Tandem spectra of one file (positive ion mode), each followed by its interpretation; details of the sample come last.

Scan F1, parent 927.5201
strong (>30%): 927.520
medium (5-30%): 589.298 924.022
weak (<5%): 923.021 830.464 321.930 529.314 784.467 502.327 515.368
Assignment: Best ion formula, uncertain: C49H72N6NaO10+. Retention time: 343 s.
Possible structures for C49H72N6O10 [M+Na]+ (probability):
Pitiprolamide, CCCC1OC(=O)C2CCCN2C(=O)C(C(C)Cc2ccccc2)NC(=O)C2CCCN2C(=O)C2CCCN2C(=O)C(C(C)C)OC(=O)C2CCCN2C(=O)C(C(C)C)NC(=O)C1(C)C: 46%
something else: 54%

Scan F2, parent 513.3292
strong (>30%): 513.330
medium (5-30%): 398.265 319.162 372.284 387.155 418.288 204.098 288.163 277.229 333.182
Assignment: Composition C28H46N2NaO5+; not identified further. Another ion of the same compound would help confirm this. Retention time: 343 s.

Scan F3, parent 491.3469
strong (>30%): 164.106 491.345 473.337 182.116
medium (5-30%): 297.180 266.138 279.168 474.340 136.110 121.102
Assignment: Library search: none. No formula scored well. Losses from the precursor: H2O to 473.337. Low-mass fragments fit 121.102 C9H13+. Retention time: 346 s.

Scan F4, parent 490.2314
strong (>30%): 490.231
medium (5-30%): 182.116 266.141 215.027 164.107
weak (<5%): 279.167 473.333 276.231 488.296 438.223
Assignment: Best ion formula, uncertain: C25H38ClNNaO5+. Another ion of the same compound would help confirm this. Retention time: 355 s.

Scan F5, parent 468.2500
strong (>30%): 436.223 [C24H35ClNO4+ (CH4O lost)] 213.031 [C10H10ClO3+] 177.053 [C10H9O3+] 230.056 [C10H13ClNO3+]
medium (5-30%): 437.228 438.222 185.037 232.055 215.029 194.079
Assignment: [M+H]+ of C25H38ClNO5; a weak lead is Malyngamide T, CCCCCCCC(CC=CCCC(=O)NCC(=CCl)Cc1cc(OC)cc(=O)o1)OC or something close to it. Retention time: 356 s.
Possible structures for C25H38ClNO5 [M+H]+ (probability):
Malyngamide T, CCCCCCCC(CC=CCCC(=O)NCC(=CCl)Cc1cc(OC)cc(=O)o1)OC: 34%
something else: 66%

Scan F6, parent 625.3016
strong (>30%): 625.303 [precursor] 538.258 [C34H36NO5+ (C2H5N3O lost)]
medium (5-30%): 581.308 [C35H41N4O4+ (CO2 lost)] 466.229 579.295 [C35H39N4O4+ (CH2O2 lost)] 582.316 494.262 [C28H36N3O5+] 551.262 [C33H35N4O4+ (C3H6O2 lost)] 539.260 465.225
Assignment: Ion C36H41N4O6+, likely [M+H]+ of C36H40N4O6; structure open. Likely class: Tetrapyrroles and derivatives. Retention time: 357 s.

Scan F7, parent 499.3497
strong (>30%): 499.349 [precursor] 402.297
medium (5-30%): 403.297 305.182 [C15H26N2NaO3+]
weak (<5%): 208.131 [C10H19NNaO2+] 384.283 168.135 [C8H19NNaO+] 138.053 [C5H9NNaO2+] 325.110 385.284
Assignment: Ion C28H48N2NaO4+, likely [M+Na]+ of C28H48N2O4; structure open. Retention time: 360 s.

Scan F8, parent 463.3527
strong (>30%): 463.351 [precursor] 269.184 [C14H25N2O3+] 154.122 [C9H16NO+] 251.174 [C14H23N2O2+]
medium (5-30%): 283.203 116.070 [C5H10NO2+] 223.179 [C13H23N2O+] 172.135 252.177 168.139 [C10H18NO+]
Assignment: Best ion formula, uncertain: C27H47N2O4+. Retention time: 368 s.

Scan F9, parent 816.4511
strong (>30%): 816.452 [precursor] 499.350
medium (5-30%): 500.361 796.465 134.097 [C9H12N+] 390.200 288.158 [C17H22NO3+]
weak (<5%): 713.423 305.189 [C22H25O+] 499.297
Assignment: Best ion formula, uncertain: C43H63N5NaO9+. Another ion of the same compound would help confirm this. Retention time: 368 s.

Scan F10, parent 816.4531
strong (>30%): 816.453 [precursor]
weak (<5%): 390.199 795.469 796.470 134.097 [C9H12N+] 694.341 713.422 416.713 678.349 714.429
Assignment: Best ion formula, uncertain: C43H63N5NaO9+. Likely class: Peptidomimetics. Another ion of the same compound would help confirm this. Retention time: 372 s.

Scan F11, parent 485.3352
strong (>30%): 485.333 [precursor] 388.282
medium (5-30%): 305.184 [C17H25N2O3+] 389.284 208.132 [C12H18NO2+]
weak (<5%): 359.200 288.177 457.338 [C26H46N2NaO3+ (CO lost)] 256.171 259.179 [C16H23N2O+]
Assignment: Best ion formula, uncertain: C27H46N2NaO4+. This scan alone may not settle the call. Retention time: 374 s.

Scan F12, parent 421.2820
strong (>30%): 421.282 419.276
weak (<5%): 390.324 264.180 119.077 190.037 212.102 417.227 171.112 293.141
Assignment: Best ion formula, uncertain: C25H38N2NaO2+. Another ion of the same compound would help confirm this. Retention time: 378 s.

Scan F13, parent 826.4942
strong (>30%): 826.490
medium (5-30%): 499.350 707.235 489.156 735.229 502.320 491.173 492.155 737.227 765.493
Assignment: Best ion formula, uncertain: C42H69N5NaO10+. Another ion of the same compound would help confirm this. Retention time: 382 s.

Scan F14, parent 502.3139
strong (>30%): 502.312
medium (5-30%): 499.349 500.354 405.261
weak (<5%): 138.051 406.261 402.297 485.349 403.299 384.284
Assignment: Best ion formula, uncertain: C27H45NNaO6+. Another ion of the same compound would help confirm this. Retention time: 385 s.

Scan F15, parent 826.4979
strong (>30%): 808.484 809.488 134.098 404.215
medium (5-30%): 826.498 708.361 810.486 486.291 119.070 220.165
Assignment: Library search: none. No formula scored well. Losses from the precursor: H2O to 808.484. Low-mass fragments fit 119.070 C5H11O3+. Retention time: 394 s.

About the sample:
Organism or sample type: Alcyonacea (coral)
Acquired on: maXis 4G
Preparation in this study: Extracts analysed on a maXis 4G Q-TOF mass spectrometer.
Material: coral extract
Method: maXis 4G, LC-MS/MS
Title: SIO coral
